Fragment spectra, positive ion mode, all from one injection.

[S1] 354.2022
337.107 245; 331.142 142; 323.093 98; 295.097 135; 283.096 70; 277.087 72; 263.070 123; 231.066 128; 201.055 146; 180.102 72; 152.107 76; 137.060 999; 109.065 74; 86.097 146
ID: Small ions: 109.065 C7H9O+, 86.097 C5H12N+. Candidate ion formulas, none certain: C17H28N3O5+, score 0.10. Retention 595 s.

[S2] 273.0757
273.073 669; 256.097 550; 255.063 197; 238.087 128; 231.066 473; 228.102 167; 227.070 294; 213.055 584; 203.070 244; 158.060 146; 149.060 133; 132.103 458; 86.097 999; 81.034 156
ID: Losses from the precursor: C2H2O to 231.066, CH2O2 to 227.070, C2H4O2 to 213.055. Small ions: 132.103 C6H14NO2+, 86.097 C5H12N+, 81.034 C5H5O+. Retention 594 s.

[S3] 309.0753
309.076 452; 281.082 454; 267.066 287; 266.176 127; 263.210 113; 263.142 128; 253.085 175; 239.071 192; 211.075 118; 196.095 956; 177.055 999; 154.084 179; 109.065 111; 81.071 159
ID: Losses from the precursor: CO to 281.082, C2H2O to 267.066. Small ions: 109.065 C7H9O+, 81.071 C6H9+. Retention 595 s.

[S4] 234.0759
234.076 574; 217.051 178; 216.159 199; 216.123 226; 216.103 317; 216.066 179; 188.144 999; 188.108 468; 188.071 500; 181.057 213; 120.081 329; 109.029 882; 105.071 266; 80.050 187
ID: Ion formula C12H12NO4+; adduct and structure open. Confidence 1.00. Retention 596 s.
Annotated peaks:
- m/z 234.076 C12H12NO4+ (precursor)
- m/z 217.051 C12H9O4+ (NH3 lost)
- m/z 216.066 C12H10NO3+ (H2O lost)
- m/z 188.071 C11H10NO2+ (CH2O2 lost)
- m/z 120.081 C8H10N+
- m/z 109.029 C6H5O2+
- m/z 105.071 C8H9+
- m/z 80.050 C5H6N+

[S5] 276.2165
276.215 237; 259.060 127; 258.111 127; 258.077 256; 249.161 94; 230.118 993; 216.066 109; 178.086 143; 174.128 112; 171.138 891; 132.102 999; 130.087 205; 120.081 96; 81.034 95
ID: C14H30NO4+; most likely C14H29NO4 as [M+H]+. No structure assigned. Confidence 0.76. Retention 597 s.
Annotated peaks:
- m/z 276.215 C14H30NO4+ (precursor)
- m/z 174.128 C12H16N+
- m/z 171.138 C10H19O2+
- m/z 132.102 C6H14NO2+
- m/z 130.087 C6H12NO2+
- m/z 120.081 C8H10N+
- m/z 81.034 C5H5O+

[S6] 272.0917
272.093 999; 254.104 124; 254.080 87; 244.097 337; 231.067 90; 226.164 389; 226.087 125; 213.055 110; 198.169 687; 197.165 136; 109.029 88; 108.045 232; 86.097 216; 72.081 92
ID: Ion formula probably C15H14NO4+. Retention 593 s.

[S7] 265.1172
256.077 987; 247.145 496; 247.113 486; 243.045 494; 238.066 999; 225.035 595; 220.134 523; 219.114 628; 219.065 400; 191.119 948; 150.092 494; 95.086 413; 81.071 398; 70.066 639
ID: Losses from the precursor: CH2O2 to 219.114, C2H2O3 to 191.119. Small ions: 150.092 C9H12NO+, 95.086 C7H11+, 81.071 C6H9+, 70.066 C4H8N+. Retention 596 s.

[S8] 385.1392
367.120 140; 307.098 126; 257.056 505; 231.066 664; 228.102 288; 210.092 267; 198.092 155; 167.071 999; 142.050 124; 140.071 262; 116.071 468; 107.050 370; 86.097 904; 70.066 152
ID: Candidate ion formulas, none certain: C20H21N2O6+, score 0.83. The first would be C20H20N2O6 as [M+H]+. Assuming C20H21N2O6+: fragment formulas: 307.098 C19H15O4+, 257.056 C13H9N2O4+, 231.066 C13H11O4+, 228.102 C14H14NO2+, 210.092 C14H12NO+, 198.092 C13H12NO+, 167.071 C9H11O3+, 142.050 C6H8NO3+, 140.071 C7H10NO2+, 116.071 C5H10NO2+, 107.050 C7H7O+, 86.097 C5H12N+, 70.066 C4H8N+. Retention 593 s.

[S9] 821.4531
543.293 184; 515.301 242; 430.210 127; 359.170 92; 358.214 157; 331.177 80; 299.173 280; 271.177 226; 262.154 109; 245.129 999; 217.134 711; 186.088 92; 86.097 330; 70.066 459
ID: Small ions: 86.097 C5H12N+, 70.066 C4H8N+. Retention 594 s.

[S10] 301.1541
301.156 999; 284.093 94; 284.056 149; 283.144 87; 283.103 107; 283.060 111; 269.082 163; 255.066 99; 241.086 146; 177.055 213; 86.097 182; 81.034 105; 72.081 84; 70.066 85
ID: Ion formula probably C17H21N2O3+. Confidence 0.68. Retention 597 s.
Annotated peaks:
- m/z 301.156 C17H21N2O3+ (precursor)
- m/z 241.086 C15H13O3+ (C2H8N2 lost)
- m/z 177.055 C10H9O3+
- m/z 86.097 C5H12N+
- m/z 81.034 C5H5O+
- m/z 72.081 C4H10N+
- m/z 70.066 C4H8N+

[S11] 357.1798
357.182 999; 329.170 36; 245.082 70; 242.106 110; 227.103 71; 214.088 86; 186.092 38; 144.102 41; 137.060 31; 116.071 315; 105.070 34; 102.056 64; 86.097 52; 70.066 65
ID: C20H25N2O4+; most likely C20H24N2O4 as [M+H]+. No structure assigned. Confidence 0.71. Retention 597 s.
Annotated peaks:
- m/z 357.182 C20H25N2O4+ (precursor)
- m/z 245.082 C14H13O4+
- m/z 242.106 C14H14N2O2+•
- m/z 227.103 C10H15N2O4+
- m/z 214.088 C13H12NO2+
- m/z 186.092 C12H12NO+
- m/z 144.102 C7H14NO2+
- m/z 137.060 C8H9O2+
- m/z 116.071 C5H10NO2+
- m/z 105.070 C8H9+
- m/z 102.056 C4H8NO2+
- m/z 86.097 C5H12N+
- m/z 70.066 C4H8N+

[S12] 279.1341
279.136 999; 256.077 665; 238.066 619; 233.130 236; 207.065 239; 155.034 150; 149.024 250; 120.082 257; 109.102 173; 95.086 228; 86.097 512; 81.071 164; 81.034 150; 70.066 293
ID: Ion formula probably C14H19N2O4+. This ion alone may not settle the call. Confidence 0.86. Retention 594 s.
Annotated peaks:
- m/z 279.136 C14H19N2O4+ (precursor)
- m/z 233.130 C13H17N2O2+ (CH2O2 lost)
- m/z 155.034 C7H7O4+
- m/z 149.024 C8H5O3+
- m/z 120.082 C8H10N+
- m/z 109.102 C8H13+
- m/z 95.086 C7H11+
- m/z 86.097 C5H12N+
- m/z 81.071 C6H9+
- m/z 81.034 C5H5O+
- m/z 70.066 C4H8N+

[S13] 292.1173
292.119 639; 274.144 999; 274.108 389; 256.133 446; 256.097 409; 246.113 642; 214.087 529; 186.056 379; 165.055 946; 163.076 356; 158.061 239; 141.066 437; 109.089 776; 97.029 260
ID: Likely calcium adduct ion: CaC9H22N3O5+. Confidence 0.54. Retention 598 s.

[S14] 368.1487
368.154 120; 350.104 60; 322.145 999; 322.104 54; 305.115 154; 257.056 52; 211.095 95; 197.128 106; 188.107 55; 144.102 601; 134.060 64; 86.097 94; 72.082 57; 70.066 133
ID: Ion formula probably C21H22NO5+. Confidence 0.69. Retention 597 s.
Annotated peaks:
- m/z 368.154 C21H22NO5+ (precursor)
- m/z 322.145 C20H20NO3+ (CH2O2 lost)
- m/z 188.107 C12H14NO+
- m/z 144.102 C7H14NO2+
- m/z 134.060 C8H8NO+
- m/z 86.097 C5H12N+
- m/z 72.082 C4H10N+
- m/z 70.066 C4H8N+

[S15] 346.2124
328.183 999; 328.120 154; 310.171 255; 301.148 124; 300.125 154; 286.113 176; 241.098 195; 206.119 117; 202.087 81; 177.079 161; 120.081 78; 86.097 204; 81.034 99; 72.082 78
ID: Small ions: 120.081 C8H10N+, 86.097 C5H12N+, 81.034 C5H5O+, 72.082 C4H10N+. Retention 593 s.

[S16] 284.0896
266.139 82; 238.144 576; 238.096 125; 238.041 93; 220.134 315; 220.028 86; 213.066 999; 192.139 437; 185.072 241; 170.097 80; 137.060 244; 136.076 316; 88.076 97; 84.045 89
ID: Likely calcium adduct ion: CaC7H20N2O7+. Confidence 0.56. Retention 592 s.

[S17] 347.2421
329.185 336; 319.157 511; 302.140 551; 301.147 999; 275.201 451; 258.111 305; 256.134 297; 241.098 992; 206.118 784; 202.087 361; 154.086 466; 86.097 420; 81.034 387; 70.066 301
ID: Small ions: 86.097 C5H12N+, 81.034 C5H5O+, 70.066 C4H8N+. Retention 593 s.

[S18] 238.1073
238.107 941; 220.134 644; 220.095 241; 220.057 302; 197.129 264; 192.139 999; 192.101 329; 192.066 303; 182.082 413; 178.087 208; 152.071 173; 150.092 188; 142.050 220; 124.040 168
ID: Ion formula probably C12H16NO4+. Retention 597 s.

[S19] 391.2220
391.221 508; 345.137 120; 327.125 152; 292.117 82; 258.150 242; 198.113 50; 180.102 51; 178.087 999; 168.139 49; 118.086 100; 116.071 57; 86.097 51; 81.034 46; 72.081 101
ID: Small ions: 118.086 C5H12NO2+, 116.071 C5H10NO2+, 86.097 C5H12N+, 72.081 C4H10N+. Candidate ion formulas, none certain: C21H31N2O5+, score 0.33. Retention 597 s.

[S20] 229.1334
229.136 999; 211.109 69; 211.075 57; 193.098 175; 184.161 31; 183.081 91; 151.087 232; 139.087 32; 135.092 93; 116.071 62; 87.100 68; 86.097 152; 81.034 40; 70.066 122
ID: C14H17N2O+; most likely C14H16N2O as [M+H]+. No structure assigned. Confidence 0.78. Retention 596 s.
Annotated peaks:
- m/z 229.136 C14H17N2O+ (precursor)
- m/z 183.081 C13H11O+ (CH6N2 lost)
- m/z 151.087 C8H11N2O+ (C6H6 lost)
- m/z 139.087 C7H11N2O+ (C7H6 lost)
- m/z 135.092 C8H11N2+ (C6H6O lost)
- m/z 86.097 C5H12N+
- m/z 81.034 C5H5O+
- m/z 70.066 C4H8N+

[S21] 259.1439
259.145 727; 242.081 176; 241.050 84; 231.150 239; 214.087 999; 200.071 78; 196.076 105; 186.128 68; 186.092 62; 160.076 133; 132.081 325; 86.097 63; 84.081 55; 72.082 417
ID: Ion formula probably C15H19N2O2+. Confidence 0.84. Retention 596 s.
Annotated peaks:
- m/z 259.145 C15H19N2O2+ (precursor)
- m/z 231.150 C14H19N2O+ (CO lost)
- m/z 214.087 C13H12NO2+ (C2H7N lost)
- m/z 200.071 C12H10NO2+ (C3H9N lost)
- m/z 196.076 C13H10NO+ (C2H9NO lost)
- m/z 186.128 C13H16N+ (C2H3NO2 lost)
- m/z 186.092 C12H12NO+ (C3H7NO lost)
- m/z 160.076 C10H10NO+ (C5H9NO lost)
- m/z 132.081 C9H10N+
- m/z 86.097 C5H12N+
- m/z 84.081 C5H10N+
- m/z 72.082 C4H10N+

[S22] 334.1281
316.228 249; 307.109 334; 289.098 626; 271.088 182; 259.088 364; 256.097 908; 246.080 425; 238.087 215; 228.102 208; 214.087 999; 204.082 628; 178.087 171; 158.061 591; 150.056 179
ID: C17H20NO6+; most likely C17H19NO6 as [M+H]+. No structure assigned. Confidence 0.86. Retention 596 s.
Annotated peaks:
- m/z 256.097 C15H14NO3+ (C2H6O3 lost)
- m/z 238.087 C15H12NO2+ (C2H8O4 lost)
- m/z 228.102 C14H14NO2+
- m/z 214.087 C13H12NO2+
- m/z 204.082 C15H10N+
- m/z 178.087 C10H12NO2+
- m/z 158.061 C10H8NO+
- m/z 150.056 C8H8NO2+

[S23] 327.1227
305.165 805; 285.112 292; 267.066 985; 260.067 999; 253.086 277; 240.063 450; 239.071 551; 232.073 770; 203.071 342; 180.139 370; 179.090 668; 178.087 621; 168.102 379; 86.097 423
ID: Small ions: 86.097 C5H12N+. Retention 594 s.

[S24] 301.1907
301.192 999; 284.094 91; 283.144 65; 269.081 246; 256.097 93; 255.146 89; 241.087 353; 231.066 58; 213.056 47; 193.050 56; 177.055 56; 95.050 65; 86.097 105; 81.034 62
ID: Reads as metal adduct ion. Confidence 0.53. Retention 593 s.

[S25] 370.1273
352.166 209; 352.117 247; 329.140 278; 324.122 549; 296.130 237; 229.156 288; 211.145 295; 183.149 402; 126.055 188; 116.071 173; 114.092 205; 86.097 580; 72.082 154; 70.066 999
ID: Losses from the precursor: H2O to 352.117, C2H2O3 to 296.130. Small ions: 126.055 C6H8NO2+, 116.071 C5H10NO2+, 114.092 C6H12NO+, 86.097 C5H12N+, 72.082 C4H10N+, 70.066 C4H8N+. Retention 593 s.

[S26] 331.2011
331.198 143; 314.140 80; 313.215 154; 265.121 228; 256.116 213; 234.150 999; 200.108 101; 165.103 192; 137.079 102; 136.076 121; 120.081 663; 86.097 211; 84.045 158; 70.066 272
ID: Candidate ion formulas, none certain: C19H27N2O3+, score 0.60. The first would be C19H26N2O3 as [M+H]+. Assuming C19H27N2O3+: assigned ions: 234.150 C14H20NO2+, 200.108 C13H14NO+, 165.103 C9H13N2O+, 136.076 C8H10NO+, 120.081 C8H10N+, 86.097 C5H12N+, 84.045 C4H6NO+, 70.066 C4H8N+. Retention 597 s.

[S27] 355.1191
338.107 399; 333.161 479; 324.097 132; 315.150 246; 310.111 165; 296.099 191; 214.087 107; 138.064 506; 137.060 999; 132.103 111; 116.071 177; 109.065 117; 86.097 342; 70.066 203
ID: Small ions: 132.103 C6H14NO2+, 116.071 C5H10NO2+, 109.065 C7H9O+, 86.097 C5H12N+, 70.066 C4H8N+. Retention 597 s.

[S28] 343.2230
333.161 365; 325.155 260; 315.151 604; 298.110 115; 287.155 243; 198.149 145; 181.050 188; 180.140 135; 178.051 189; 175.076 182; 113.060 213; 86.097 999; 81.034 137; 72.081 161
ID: Ion formula probably C17H31N2O5+. Class: Carboxylic acids and derivatives. Confidence 0.61. Retention 594 s.
Annotated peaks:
- m/z 181.050 C9H9O4+
- m/z 180.140 C11H18NO+
- m/z 178.051 C9H8NO3+
- m/z 175.076 C11H11O2+
- m/z 113.060 C6H9O2+
- m/z 86.097 C5H12N+
- m/z 81.034 C5H5O+
- m/z 72.081 C4H10N+

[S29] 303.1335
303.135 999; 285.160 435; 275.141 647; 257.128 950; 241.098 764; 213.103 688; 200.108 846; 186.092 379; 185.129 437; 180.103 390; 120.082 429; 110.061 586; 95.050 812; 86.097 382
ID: Ion formula C16H19N2O4+; adduct and structure open. Possibly formed in the source. Confidence 1.00. Retention 597 s.
Annotated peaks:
- m/z 303.135 C16H19N2O4+ (precursor)
- m/z 275.141 C15H19N2O3+ (CO lost)
- m/z 241.098 C14H13N2O2+ (C2H6O2 lost)
- m/z 213.103 C13H13N2O+ (C3H6O3 lost)
- m/z 200.108 C13H14NO+
- m/z 186.092 C12H12NO+
- m/z 180.103 C10H14NO2+
- m/z 120.082 C8H10N+
- m/z 110.061 C6H8NO+
- m/z 95.050 C6H7O+
- m/z 86.097 C5H12N+

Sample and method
Source given for the study: cereal vinegar sediment (food)
Acquired on: Q Exactive HF-X
Material: cereal vinegar sediment
Method: positive mode, HSS T3, Q Exactive HF-X
Extract: 80% methanol
Title: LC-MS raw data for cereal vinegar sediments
